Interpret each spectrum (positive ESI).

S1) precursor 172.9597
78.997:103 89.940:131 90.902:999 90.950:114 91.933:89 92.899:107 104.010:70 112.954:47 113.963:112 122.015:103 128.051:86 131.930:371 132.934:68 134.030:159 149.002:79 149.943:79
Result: Reads as inorganic or metal-containing ion. Estimated probability 0.80. Elutes at 103 s.

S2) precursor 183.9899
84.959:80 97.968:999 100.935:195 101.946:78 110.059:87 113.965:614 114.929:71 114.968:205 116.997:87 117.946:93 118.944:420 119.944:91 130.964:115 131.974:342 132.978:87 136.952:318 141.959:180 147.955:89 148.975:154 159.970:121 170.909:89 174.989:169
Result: Reads as inorganic or metal-containing ion. Estimated probability 0.65. Elutes at 85 s.

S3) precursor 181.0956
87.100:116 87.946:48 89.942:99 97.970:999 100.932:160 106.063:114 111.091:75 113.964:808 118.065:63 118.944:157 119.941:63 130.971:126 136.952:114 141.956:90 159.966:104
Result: Mass differences fit C2H5NO2 to 106.063. Low-mass fragments fit 118.065 C8H8N+, 111.091 C6H11N2+. Elutes at 86 s.

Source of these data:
MS platform: maXis
Method: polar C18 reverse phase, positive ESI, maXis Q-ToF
Run type: blank
Title: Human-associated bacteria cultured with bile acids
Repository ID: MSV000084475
